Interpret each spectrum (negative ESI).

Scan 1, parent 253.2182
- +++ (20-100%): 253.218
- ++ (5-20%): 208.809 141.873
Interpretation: Ion formula probably C16H29O2-. A better scan would help confirm this. tR 9.7 min. CE 24.

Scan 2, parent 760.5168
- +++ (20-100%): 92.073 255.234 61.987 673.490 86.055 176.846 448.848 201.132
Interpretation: Ion formula probably C40H75NO10P-. Some main peaks are unassigned, so the spectrum may be mixed. tR 9.8 min. CE 24.

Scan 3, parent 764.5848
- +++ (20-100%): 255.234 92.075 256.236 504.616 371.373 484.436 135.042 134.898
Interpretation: Tentatively the lipid PC O-32:0 (C40H82NO7P, [M+HCOO]-). tR 9.8 min. CE 24.

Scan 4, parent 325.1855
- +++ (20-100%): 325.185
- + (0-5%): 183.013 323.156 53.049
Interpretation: Ion formula C18H29O3S-; adduct and structure open. A better scan would help confirm this. tR 9.8 min. CE 24.

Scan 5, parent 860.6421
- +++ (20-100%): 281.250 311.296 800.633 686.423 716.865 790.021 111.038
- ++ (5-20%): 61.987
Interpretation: Ion formula probably C47H91NO10P-. Class: Glycerophospholipids. (p = 0.84). tR 9.8 min. CE 24.

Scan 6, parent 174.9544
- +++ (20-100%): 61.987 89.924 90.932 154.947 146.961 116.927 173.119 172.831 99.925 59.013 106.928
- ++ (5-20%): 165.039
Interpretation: Reads as inorganic or metal-containing ion. (p = 0.80). tR 9.8 min. CE 24.

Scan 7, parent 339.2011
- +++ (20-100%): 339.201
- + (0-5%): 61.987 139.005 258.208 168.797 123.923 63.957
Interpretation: Ion formula probably C19H31O3S-. A better scan would help confirm this. tR 9.8 min. CE 24.

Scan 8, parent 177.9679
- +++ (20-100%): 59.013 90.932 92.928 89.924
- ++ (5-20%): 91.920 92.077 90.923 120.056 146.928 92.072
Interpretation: Reads as inorganic or metal-containing ion. (p = 0.80). tR 9.8 min. CE 24.

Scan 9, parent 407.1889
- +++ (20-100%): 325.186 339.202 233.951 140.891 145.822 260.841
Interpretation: Ion formula probably C20H32NaO5S-. This ion alone may not settle the call. tR 9.8 min. CE 24.

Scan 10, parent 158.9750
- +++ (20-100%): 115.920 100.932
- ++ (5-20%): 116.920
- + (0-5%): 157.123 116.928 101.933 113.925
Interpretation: Reads as inorganic or metal-containing ion. (p = 0.80). tR 9.9 min. CE 24.

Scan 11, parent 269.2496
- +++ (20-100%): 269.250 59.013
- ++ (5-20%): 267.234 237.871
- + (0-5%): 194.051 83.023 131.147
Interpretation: Ion C17H33O2-, likely [M-H]- of C17H34O2; structure open. tR 9.9 min. CE 24.

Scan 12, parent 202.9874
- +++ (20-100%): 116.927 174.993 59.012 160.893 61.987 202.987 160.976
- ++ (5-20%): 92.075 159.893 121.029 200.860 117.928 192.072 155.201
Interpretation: Losses from the precursor: CO to 174.993, C2H2O to 160.976. tR 9.9 min. CE 24.

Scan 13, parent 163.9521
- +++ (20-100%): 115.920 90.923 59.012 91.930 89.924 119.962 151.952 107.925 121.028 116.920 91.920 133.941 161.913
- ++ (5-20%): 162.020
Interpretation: Reads as inorganic or metal-containing ion. (p = 0.80). tR 9.9 min. CE 24.

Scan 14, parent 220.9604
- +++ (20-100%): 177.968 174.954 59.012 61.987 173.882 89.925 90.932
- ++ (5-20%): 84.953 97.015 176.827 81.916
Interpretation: Reads as inorganic or metal-containing ion. (p = 0.80). tR 9.9 min. CE 24.

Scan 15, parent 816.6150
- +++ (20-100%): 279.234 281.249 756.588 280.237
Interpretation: Ion C45H87NO9P-, likely [M+HCOO]- of C44H86NO7P; structure open. (p = 0.85). tR 9.9 min. CE 24.

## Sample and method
Organism or sample type: Homo sapiens
Instrument: Thermo Q Exactive Orbitrap
Study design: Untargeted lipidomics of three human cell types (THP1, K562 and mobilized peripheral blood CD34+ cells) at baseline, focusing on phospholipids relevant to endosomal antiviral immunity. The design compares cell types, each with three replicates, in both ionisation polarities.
Strain: mobilized peripheral blood CD34+ cells
Material: cultured cells
Sample: group: mPB-CD34+; chromatography: Reversed phase; ACQUITY UPLC HSS T3 (150 x 2.1mm,1.8um)
Dataset: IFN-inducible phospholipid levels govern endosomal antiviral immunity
